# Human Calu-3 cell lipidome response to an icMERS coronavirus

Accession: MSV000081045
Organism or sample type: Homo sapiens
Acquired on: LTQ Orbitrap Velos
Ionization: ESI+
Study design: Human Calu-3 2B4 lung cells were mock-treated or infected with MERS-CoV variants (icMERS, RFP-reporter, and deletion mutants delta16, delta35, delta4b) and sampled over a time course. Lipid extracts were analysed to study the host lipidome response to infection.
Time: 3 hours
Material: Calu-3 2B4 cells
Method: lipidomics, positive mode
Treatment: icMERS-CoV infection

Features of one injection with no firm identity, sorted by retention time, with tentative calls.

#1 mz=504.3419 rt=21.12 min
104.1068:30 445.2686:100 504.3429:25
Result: C24H52NNaO6P+; most likely C24H52NO6P as [M+Na]+. No structure assigned. Likely class: Glycerophospholipids.
Peak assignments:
  104.1068 C5H14NO+
  445.2686 C21H43NaO6P+
  504.3429 precursor

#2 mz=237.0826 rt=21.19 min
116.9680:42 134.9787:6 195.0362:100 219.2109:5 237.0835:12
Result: Probably not a sample metabolite as such: calcium adduct ion, CaC8H21O3S+.

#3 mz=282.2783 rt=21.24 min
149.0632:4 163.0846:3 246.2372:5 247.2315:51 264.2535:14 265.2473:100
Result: Tentative composition C18H36NO+. Much of the strong signal is not assigned to this ion.

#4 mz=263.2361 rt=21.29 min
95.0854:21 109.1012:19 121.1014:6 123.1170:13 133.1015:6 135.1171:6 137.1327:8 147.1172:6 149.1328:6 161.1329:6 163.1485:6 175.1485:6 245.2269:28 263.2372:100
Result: The ion is C18H31O+.
Peak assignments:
  95.0854 C7H11+
  109.1012 C8H13+
  121.1014 C9H13+
  123.1170 C9H15+
  133.1015 C10H13+
  135.1171 C10H15+
  137.1327 C10H17+
  147.1172 C11H15+
  149.1328 C11H17+
  161.1329 C12H17+
  163.1485 C12H19+
  175.1485 C13H19+
  245.2269 C18H29+
  263.2372 precursor

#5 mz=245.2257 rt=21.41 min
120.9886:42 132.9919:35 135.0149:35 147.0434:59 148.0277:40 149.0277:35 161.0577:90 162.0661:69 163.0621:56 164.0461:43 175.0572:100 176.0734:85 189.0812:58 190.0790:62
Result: Tentative composition C18H29+. This ion alone may not settle the call. Much of the strong signal is not assigned to this ion.

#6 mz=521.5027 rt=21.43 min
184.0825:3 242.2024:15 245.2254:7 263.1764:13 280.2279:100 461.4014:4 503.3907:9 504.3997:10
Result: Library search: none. Formula candidates: C33H65N2O2+ 0.40.

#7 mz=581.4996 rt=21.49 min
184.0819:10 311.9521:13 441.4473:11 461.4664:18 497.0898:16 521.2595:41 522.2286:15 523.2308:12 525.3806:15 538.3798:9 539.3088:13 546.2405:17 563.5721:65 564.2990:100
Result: Tentative composition C36H66N2NaO2+. This ion alone may not settle the call. Much of the strong signal is not assigned to this ion.

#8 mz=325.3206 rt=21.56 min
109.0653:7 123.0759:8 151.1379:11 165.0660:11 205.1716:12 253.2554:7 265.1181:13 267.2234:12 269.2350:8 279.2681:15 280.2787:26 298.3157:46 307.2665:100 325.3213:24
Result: Tentative composition C20H41N2O+. A better scan would help confirm this. Much of the strong signal is not assigned to this ion.

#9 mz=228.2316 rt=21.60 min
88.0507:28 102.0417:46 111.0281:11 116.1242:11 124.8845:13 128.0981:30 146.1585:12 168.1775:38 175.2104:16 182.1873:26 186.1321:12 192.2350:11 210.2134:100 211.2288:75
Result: Tentative composition C14H30NO+. Much of the strong signal is not assigned to this ion.

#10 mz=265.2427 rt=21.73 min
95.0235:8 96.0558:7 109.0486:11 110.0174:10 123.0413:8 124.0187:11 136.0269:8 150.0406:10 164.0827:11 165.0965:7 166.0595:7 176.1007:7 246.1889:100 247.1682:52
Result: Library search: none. Formula: undetermined.

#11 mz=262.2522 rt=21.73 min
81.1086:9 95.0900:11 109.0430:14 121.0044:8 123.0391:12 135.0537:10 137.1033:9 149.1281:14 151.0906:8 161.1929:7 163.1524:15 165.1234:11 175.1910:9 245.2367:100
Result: The ion is C18H32N+. A better scan would help confirm this. Much of the strong signal is not assigned to this ion.

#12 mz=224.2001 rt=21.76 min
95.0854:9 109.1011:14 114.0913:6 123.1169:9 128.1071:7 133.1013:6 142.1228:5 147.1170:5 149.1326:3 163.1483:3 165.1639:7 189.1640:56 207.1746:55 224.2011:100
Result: Tentatively the lipid FA 14:2 amide (C14H25NO, [M+H]+).
Peak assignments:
  95.0854 C7H11+
  109.1011 C8H13+
  114.0913 C6H12NO+
  123.1169 C9H15+
  128.1071 C7H14NO+
  142.1228 C8H16NO+
  147.1170 C11H15+
  149.1326 C11H17+
  163.1483 C12H19+
  165.1639 C12H21+
  189.1640 C14H21+
  207.1746 C14H23O+
  224.2011 precursor

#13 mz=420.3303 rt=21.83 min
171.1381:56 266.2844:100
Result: Tentative composition C22H46NO6+.
Peak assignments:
  171.1381 C10H19O2+
  266.2844 C18H36N+

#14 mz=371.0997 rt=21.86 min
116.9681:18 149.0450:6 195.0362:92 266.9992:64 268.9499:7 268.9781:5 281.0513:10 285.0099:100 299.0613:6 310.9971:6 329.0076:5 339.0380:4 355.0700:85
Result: Reads as siloxane background ion.

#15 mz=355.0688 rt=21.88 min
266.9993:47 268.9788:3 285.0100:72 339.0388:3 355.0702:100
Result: Reads as siloxane background ion.
